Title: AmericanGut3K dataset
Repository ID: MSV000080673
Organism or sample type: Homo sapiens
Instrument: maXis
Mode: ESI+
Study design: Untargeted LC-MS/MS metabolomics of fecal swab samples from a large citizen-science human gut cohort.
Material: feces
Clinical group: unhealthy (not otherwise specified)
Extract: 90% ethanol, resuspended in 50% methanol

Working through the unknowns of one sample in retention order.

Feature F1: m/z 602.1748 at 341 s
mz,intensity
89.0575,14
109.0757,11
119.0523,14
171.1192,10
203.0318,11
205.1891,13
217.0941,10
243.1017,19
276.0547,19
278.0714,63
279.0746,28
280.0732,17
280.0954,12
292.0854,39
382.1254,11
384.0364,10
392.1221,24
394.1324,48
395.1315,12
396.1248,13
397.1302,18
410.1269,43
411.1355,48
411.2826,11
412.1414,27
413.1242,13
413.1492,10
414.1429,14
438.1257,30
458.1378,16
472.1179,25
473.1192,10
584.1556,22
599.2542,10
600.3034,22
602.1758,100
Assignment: Mass differences fit C12H20O10 to 278.0714. Fragments with one fitting formula: 109.0757 C6H9N2+. No formula scored well. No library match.

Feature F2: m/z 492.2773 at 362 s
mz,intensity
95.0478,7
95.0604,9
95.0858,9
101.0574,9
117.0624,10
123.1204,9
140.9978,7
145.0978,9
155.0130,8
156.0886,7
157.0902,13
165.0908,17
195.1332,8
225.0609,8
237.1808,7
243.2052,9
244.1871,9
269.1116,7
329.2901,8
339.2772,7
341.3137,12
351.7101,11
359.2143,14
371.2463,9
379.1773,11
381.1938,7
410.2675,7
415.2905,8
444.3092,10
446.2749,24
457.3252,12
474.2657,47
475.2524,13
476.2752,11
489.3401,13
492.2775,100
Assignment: Mass differences fit H2O to 474.2657. Fragments with one fitting formula: 95.0858 C7H11+, 95.0604 C5H7N2+. No formula scored well. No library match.

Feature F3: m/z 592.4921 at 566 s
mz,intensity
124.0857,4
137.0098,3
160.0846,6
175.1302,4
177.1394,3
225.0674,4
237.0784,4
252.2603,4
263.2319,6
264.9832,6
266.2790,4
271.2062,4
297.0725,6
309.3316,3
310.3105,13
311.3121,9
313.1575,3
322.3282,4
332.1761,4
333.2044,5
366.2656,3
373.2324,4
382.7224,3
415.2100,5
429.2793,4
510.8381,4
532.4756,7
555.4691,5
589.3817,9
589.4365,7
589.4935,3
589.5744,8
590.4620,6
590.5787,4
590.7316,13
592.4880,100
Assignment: Ion formula probably C34H67NNaO5+. This ion alone may not settle the call.
